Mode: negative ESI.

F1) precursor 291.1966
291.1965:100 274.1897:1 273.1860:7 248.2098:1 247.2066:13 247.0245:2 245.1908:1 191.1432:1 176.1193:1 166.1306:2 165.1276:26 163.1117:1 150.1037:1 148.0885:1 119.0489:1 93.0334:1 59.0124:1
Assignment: Best ion formula, uncertain: C18H27O3-. The call may need more than this one scan. CE 27.5.

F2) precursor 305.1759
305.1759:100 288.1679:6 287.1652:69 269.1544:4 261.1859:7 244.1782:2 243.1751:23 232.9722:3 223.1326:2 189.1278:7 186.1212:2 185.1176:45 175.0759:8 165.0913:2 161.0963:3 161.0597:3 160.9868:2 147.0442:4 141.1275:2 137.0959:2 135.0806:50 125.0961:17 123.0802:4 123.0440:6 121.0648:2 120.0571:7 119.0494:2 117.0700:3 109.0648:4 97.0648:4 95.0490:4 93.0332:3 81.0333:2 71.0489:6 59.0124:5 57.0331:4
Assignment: Mass differences fit H2O to 287.1652. Fragments with one fitting formula: 120.0571 C6H6N3-. CE 27.5.

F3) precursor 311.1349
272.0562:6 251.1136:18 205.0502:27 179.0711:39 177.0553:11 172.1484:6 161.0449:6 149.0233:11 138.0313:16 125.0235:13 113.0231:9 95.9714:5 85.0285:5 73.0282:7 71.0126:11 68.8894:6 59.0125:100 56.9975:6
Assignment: Mass differences fit C2H4O2 to 251.1136. Fragments with one fitting formula: 138.0313 C5H4N3O2-. CE 27.5.

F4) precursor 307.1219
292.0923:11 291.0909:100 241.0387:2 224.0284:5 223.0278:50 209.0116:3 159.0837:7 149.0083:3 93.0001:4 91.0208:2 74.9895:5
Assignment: Ranked ion formulas (unconfirmed): C16H20ClN2O2- (46% of fragment height); C13H23O6S- (43% of fragment height). CE 27.5.

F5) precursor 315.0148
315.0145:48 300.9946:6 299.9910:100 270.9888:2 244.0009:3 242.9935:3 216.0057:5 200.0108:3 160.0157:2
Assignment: Tentatively 3-O-methylellagic acid, COc1c(O)cc2c(=O)oc3c(O)c(O)cc4c(=O)oc1c2c34 or a related isomer (C15H8O8, [M-H]-). (p = 0.51). CE 27.5.
Structure candidates for C15H8O8 [M-H]-, most likely first: 0.28 3-O-methylellagic acid, COc1c(O)cc2c(=O)oc3c(O)c(O)cc4c(=O)oc1c2c34; 0.11 COc1cc2c(=O)oc3c(O)c(O)cc4c(=O)oc(c1O)c2c34; 0.07 COc1c(O)cc2oc(=O)c3cc(O)c(O)c4oc(=O)c1c2c43 (in silico); 0.54 not listed

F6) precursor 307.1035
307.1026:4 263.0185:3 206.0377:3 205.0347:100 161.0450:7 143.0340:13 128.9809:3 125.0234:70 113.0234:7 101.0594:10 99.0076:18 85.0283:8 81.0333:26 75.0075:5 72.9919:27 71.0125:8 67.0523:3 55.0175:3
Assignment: C12H19O9-; most likely C12H20O9 as [M-H]-. No structure assigned. CE 27.5.

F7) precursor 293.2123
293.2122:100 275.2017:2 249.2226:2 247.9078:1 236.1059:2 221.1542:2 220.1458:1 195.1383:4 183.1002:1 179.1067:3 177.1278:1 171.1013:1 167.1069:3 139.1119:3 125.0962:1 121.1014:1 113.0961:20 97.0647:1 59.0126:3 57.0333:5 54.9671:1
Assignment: Best ion formula, uncertain: C18H29O3-. The call may need more than this one scan. CE 27.5.

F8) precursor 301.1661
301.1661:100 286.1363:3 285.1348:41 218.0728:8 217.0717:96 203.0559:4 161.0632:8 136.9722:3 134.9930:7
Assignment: Ranked ion formulas (unconfirmed): C15H25O6- (56% of fragment height). Top candidate: [M-H]- of C15H26O6. Assuming C15H25O6-: fragment formulas: 285.1348 C14H21O6-, 217.0717 C9H13O6-, 134.9930 C3H3O6-. CE 27.5.

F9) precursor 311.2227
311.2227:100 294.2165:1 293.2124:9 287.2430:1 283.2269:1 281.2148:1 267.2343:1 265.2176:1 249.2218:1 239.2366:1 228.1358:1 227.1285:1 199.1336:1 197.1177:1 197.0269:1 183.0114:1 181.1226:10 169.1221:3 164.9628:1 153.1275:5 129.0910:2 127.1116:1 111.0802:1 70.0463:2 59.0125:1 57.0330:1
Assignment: Best ion formula, uncertain: C18H31O4-. The call may need more than this one scan. CE 27.5.

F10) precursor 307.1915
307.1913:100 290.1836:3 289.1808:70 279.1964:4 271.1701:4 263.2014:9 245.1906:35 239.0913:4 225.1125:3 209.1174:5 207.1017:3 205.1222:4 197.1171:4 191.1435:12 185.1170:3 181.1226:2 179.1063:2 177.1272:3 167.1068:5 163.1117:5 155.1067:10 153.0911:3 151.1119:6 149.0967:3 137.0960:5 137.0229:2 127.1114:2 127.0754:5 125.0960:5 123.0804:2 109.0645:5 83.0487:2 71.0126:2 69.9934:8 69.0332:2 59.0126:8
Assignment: Ranked ion formulas (unconfirmed): C18H27O4- (37% of fragment height). Assuming C18H27O4-: peaks explained: 289.1808 C18H25O3-, 279.1964 C17H27O3-, 271.1701 C18H23O2-, 263.2014 C17H27O2-, 245.1906 C17H25O-, 191.1435 C13H19O-, 149.0967 C10H13O-. Mass differences fit H2O to 289.1808, CO2 to 263.2014. CE 27.5.

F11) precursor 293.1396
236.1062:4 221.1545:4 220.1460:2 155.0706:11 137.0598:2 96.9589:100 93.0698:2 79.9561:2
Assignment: Ion formula C16H21O5-; adduct and structure open. Much of the strong signal is not assigned to this ion. CE 27.5.

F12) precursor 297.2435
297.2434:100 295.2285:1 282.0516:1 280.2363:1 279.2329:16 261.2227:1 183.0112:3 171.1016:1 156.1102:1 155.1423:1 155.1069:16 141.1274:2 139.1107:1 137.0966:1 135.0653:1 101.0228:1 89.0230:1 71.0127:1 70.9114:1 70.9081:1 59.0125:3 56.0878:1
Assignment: Best ion formula, uncertain: C18H33O3-. The call may need more than this one scan. CE 27.5.

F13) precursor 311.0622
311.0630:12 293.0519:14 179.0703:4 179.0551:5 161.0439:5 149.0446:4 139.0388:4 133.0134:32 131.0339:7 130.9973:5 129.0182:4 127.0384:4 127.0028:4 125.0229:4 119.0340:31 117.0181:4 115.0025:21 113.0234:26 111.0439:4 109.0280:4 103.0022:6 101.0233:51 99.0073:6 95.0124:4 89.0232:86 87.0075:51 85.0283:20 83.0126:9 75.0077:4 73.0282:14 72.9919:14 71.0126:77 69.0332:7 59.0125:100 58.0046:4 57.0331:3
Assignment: C10H15O11-; most likely C10H16O11 as [M-H]-. No structure assigned. CE 27.5.

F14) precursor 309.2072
309.2059:56[precursor] 291.1960:6[C18H27O3- (H2O lost)] 266.2213:8 265.2172:100[C17H29O2- (CO2 lost)] 209.1540:8[C13H21O2-] 180.0413:3 152.0827:4 151.0757:6[C9H11O2-] 151.0387:3 148.0512:3 59.0123:4
Assignment: Best ion formula, uncertain: C18H29O4-. The call may need more than this one scan. (p = 0.84). CE 27.5.

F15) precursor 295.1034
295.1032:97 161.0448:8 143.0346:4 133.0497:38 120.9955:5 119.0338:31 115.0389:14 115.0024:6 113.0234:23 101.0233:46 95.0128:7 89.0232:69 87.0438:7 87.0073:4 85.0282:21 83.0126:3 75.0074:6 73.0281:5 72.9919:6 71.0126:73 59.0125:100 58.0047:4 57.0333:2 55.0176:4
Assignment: Best ion formula, uncertain: C11H19O9-. The call may need more than this one scan. CE 27.5.

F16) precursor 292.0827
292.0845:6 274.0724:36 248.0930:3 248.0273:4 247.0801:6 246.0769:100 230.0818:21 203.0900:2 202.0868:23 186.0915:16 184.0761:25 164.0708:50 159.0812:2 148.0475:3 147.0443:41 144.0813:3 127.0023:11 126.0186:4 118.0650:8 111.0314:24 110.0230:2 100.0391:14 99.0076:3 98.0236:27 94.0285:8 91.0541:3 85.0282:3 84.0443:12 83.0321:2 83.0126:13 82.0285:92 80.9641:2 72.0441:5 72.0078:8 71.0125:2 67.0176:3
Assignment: Mass differences fit H2O to 274.0724, CH2O2 to 246.0769. CE 27.5.

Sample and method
Study organism: Triadica sebifera
MS platform: Q Exactive
Dataset: Reference metabolome of Triadica sebifera, several tissues, redundant spectra removed
